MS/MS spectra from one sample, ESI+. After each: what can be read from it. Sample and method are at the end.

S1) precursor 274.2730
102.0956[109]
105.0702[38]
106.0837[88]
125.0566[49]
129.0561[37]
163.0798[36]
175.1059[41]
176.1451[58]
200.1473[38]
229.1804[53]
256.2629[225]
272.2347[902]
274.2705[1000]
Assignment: Ion formula probably C16H36NO2+. A better scan would help confirm this. Retention time: 4.9 min.

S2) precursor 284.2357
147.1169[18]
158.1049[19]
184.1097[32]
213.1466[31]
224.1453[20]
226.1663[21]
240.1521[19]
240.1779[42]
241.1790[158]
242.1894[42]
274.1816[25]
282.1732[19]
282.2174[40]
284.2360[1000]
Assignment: Ion formula probably C20H30N+. Retention time: 5.0 min.

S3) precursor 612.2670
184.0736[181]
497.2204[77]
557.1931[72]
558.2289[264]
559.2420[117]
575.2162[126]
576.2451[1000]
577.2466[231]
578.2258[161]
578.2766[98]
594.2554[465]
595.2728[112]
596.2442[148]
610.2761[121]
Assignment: Precursor loses H2O to 594.2554, 2 H2O to 576.2451. Tentative formulas, best first: C36H39FN3O3S+ (score 0.25, explains 69%); C41H36F2NO2+ (score 0.25, explains 65%); C33H37F3N3O5+ (score 0.25, explains 65%). Retention time: 5.0 min.

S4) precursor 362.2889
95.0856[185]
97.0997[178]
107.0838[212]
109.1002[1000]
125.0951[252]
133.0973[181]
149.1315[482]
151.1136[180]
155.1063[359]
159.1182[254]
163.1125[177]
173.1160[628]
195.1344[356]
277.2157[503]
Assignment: Ion formula probably C19H40NO5+. (p = 0.88). Retention time: 5.1 min.
Peak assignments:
  95.0856 C7H11+
  97.0997 C7H13+
  107.0838 C8H11+
  109.1002 C8H13+
  125.0951 C8H13O+
  149.1315 C11H17+
  155.1063 C9H15O2+
  173.1160 C9H17O3+ (loss of C10H23NO2)
  277.2157 C18H29O2+ (loss of CH11NO3)

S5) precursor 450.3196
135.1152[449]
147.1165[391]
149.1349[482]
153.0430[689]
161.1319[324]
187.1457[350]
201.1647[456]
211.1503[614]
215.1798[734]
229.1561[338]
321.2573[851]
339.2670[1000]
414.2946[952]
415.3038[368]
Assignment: Likely Glycoursodeoxycholic acid, CC(CCC(=O)NCC(=O)O)C1CCC2C3C(O)CC4CC(O)CCC4(C)C3CCC12C (C26H43NO5, [M+H]+). Class: Steroids and steroid derivatives. (p = 0.80). Retention time: 5.1 min.
Structure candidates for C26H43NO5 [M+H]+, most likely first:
  Glycoursodeoxycholic acid, CC(CCC(=O)NCC(=O)O)C1CCC2C3C(O)CC4CC(O)CCC4(C)C3CCC12C 0.80
  glycodeoxycholic acid, CC(CCC(=O)NCC(=O)O)C1CCC2C3CCC4CC(O)CCC4(C)C3CC(O)C12C 0.03
  something else 0.17
Peak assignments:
  135.1152 C10H15+
  147.1165 C11H15+
  161.1319 C12H17+
  187.1457 C14H19+
  229.1561 C16H21O+
  321.2573 C24H33+ (loss of C2H11NO5)
  339.2670 C24H35O+ (loss of C2H9NO4)
  414.2946 C26H40NO3+ (loss of 2 H2O)
  415.3038 C26H41NO3+•

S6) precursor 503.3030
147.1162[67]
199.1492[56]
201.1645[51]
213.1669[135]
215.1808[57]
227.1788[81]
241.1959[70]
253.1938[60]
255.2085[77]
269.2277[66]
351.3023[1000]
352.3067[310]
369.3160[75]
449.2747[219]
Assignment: C26H47O7S+; most likely C26H46O7S as [M+H]+. No structure assigned. Some main peaks are unassigned, so the spectrum may be mixed. Retention time: 5.1 min.

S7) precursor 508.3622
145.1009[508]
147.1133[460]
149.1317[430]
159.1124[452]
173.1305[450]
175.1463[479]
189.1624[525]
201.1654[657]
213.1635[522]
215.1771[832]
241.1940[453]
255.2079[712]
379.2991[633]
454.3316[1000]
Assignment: Ion formula probably C29H50NO6+. A better scan would help confirm this. (p = 0.82). Retention time: 5.3 min.
Peak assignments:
  145.1009 C11H13+
  149.1317 C11H17+
  173.1305 C13H17+
  175.1463 C13H19+
  189.1624 C14H21+
  213.1635 C16H21+
  215.1771 C16H23+
  241.1940 C18H25+
  255.2079 C19H27+
  379.2991 C27H39O+ (loss of C2H11NO5)
  454.3316 C29H44NO3+ (loss of 3 H2O)

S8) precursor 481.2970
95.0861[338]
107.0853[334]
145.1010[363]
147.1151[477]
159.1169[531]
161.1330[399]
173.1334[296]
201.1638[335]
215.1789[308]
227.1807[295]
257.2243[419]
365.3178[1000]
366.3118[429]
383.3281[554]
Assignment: C27H45O5S+; most likely C27H48O7S as [M+H-2H2O]+. No structure assigned. Class: Steroids and steroid derivatives. (p = 0.79). Retention time: 5.4 min.
Peak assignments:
  95.0861 C7H11+
  107.0853 C8H11+
  145.1010 C11H13+
  147.1151 C11H15+
  159.1169 C12H15+
  201.1638 C15H21+
  215.1789 C16H23+
  227.1807 C14H27S+
  257.2243 C19H29+
  383.3281 C27H43O+ (loss of H2O4S)

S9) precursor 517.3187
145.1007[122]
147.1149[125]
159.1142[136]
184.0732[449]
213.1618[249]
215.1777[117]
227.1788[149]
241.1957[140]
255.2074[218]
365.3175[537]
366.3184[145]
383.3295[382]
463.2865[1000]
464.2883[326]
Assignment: Precursor loses 3 H2O to 463.2865. By mass alone: 145.1007 C11H13+. Retention time: 5.4 min.

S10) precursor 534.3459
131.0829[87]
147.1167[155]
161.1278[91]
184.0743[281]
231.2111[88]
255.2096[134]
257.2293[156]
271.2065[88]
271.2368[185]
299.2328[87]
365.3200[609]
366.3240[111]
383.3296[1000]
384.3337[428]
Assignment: Ion formula probably C27H52NO7S+. This ion alone may not settle the call. (p = 0.73). Retention time: 5.5 min.
Peak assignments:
  147.1167 C11H15+
  231.2111 C14H31S+
  255.2096 C19H27+
  257.2293 C16H33S+
  271.2065 C16H31OS+
  365.3200 C24H45S+ (loss of C3H7NO7)
  383.3296 C24H47OS+ (loss of C3H5NO6)

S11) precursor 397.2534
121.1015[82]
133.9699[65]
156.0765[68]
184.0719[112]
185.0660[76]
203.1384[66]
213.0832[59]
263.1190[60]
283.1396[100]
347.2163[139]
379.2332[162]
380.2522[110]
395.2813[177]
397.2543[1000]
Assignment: By mass alone: 121.1015 C9H13+. Retention time: 5.6 min.

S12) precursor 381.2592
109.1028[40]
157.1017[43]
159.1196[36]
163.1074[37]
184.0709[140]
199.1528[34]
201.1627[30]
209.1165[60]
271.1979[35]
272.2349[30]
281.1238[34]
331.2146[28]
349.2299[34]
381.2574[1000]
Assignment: Precursor loses CH4O to 349.2299. Retention time: 5.6 min.

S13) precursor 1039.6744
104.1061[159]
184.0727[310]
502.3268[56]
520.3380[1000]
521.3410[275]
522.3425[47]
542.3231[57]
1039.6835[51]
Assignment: Ion formula probably C52H101N2O14P2+. Some main peaks are unassigned, so the spectrum may be mixed. Retention time: 5.8 min.

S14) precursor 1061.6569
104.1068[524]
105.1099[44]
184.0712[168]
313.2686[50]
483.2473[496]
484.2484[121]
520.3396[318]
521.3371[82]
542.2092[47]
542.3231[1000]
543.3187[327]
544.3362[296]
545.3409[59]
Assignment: Ion formula probably C52H100N2NaO14P2+. Some main peaks are unassigned, so the spectrum may be mixed. Retention time: 5.8 min.

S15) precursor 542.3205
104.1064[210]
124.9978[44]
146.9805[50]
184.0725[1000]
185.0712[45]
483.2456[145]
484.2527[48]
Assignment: Ion formula probably C26H50NNaO7P+. Class: Glycerophospholipids. (p = 0.87). Retention time: 5.8 min.
Peak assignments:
  104.1064 C5H14NO+
  146.9805 C2H5NaO4P+
  483.2456 C23H41NaO7P+ (loss of C3H9N)

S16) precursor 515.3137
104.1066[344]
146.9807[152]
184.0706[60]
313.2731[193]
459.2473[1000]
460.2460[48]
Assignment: Precursor loses C4H8 to 459.2473. By mass alone: 104.1066 C5H14NO+. Retention time: 6.0 min.

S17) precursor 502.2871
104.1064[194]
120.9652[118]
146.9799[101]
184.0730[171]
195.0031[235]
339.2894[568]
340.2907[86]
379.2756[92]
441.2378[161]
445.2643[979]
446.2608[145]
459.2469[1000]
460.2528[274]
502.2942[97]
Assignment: C23H46NNaO7P+; most likely C23H46NO7P as [M+Na]+. No structure assigned. Class: Glycerophospholipids. (p = 0.97). Retention time: 6.0 min.
Peak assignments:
  104.1064 C5H14NO+
  146.9799 C2H5NaO4P+
  339.2894 C21H39O3+ (loss of C2H7NNaO4P)
  441.2378 C21H39NaO6P+ (loss of C2H7NO)
  445.2643 C21H43NaO6P+ (loss of C2H3NO)
  459.2469 C21H41NaO7P+ (loss of C2H5N)

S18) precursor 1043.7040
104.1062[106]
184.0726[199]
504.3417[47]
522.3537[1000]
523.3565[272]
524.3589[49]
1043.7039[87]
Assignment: Composition C52H105N2O14P2+; not identified further. Some main peaks are unassigned, so the spectrum may be mixed. Retention time: 6.1 min.

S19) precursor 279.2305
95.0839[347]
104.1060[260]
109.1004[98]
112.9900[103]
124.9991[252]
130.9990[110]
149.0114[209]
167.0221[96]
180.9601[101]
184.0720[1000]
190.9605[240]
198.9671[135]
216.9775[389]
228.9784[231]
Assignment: By mass alone: 109.1004 C8H13+. Retention time: 6.1 min.

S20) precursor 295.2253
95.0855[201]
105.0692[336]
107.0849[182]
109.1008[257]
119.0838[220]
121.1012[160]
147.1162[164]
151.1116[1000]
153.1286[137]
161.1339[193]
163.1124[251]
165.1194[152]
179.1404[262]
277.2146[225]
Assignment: C18H31O3+; most likely C18H30O3 as [M+H]+. No structure assigned. (p = 0.77). Retention time: 6.3 min.
Peak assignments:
  95.0855 C7H11+
  105.0692 C8H9+ (loss of C10H22O3)
  107.0849 C8H11+ (loss of C10H20O3)
  109.1008 C8H13+ (loss of C10H18O3)
  119.0838 C9H11+ (loss of C9H20O3)
  121.1012 C9H13+ (loss of C9H18O3)
  147.1162 C11H15+ (loss of C7H16O3)
  151.1116 C10H15O+ (loss of C8H16O2)
  277.2146 C18H29O2+ (loss of H2O)

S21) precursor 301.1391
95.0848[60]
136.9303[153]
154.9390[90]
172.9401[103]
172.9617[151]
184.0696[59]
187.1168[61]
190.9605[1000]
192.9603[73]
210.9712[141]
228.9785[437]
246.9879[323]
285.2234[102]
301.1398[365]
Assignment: Ion formula probably C16H22NaO4+. This ion alone may not settle the call. Some main peaks are unassigned, so the spectrum may be mixed. Retention time: 6.4 min.

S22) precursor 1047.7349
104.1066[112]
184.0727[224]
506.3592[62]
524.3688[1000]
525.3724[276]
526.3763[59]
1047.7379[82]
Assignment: Composition C52H109N2O14P2+; not identified further. Some main peaks are unassigned, so the spectrum may be mixed. Retention time: 6.4 min.

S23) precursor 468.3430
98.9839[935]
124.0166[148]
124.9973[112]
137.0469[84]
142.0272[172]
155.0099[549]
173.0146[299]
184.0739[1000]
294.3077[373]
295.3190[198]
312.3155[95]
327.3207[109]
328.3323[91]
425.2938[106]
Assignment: Ion formula probably C23H51NO6P+. Retention time: 6.5 min.

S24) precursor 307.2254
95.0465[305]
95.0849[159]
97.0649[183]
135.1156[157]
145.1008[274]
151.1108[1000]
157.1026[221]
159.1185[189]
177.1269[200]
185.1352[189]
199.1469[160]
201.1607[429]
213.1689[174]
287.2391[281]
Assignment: Ion formula probably C19H31O3+. Retention time: 6.6 min.

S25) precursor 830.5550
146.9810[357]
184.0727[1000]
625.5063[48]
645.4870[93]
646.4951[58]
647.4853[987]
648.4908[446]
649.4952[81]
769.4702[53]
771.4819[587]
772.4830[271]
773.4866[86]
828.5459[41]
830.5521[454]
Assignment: Ion formula probably C42H82NNaO11P+. (p = 0.81). Retention time: 6.8 min.
Peak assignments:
  146.9810 C2H5NaO4P+
  830.5521 C42H82NNaO11P+ (precursor)

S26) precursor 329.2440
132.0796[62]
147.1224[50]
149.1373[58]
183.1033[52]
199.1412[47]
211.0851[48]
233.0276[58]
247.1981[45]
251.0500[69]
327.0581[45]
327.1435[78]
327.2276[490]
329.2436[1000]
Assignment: Tentative formulas, best first: C17H33N2O4+ (score 0.09, explains 29%). Retention time: 7.0 min.

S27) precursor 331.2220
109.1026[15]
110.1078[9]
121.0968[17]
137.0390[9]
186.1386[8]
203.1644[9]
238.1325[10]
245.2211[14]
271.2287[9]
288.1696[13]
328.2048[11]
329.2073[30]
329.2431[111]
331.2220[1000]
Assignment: Ion formula probably C19H32NaO3+. This ion alone may not settle the call. Retention time: 7.1 min.

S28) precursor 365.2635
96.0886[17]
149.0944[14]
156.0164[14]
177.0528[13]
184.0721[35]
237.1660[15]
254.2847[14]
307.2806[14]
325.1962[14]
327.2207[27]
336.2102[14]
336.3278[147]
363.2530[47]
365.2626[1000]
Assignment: Ion formula probably C20H38NaO4+. This ion alone may not settle the call. Retention time: 7.2 min.

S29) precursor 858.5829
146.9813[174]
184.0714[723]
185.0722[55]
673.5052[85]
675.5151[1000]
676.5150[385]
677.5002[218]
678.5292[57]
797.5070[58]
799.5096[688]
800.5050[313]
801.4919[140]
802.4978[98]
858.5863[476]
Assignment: C46H85NO11P+; most likely C46H84NO11P as [M+H]+. No structure assigned. A better scan would help confirm this. (p = 0.74). Retention time: 7.3 min.
Peak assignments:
  675.5151 C41H71O7+ (loss of C5H14NO4P)
  677.5002 C44H70O3P+ (loss of C2H15NO8)
  799.5096 C43H76O11P+ (loss of C3H9N)
  800.5050 C42H75NO11P+ (loss of C4H10)
  858.5863 C46H85NO11P+ (precursor)

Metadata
Source given for the study: animalia
MS platform: maXis
Preparation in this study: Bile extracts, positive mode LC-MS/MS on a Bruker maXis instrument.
Material: bile
Method: positive mode LC-MS/MS, maXis
Data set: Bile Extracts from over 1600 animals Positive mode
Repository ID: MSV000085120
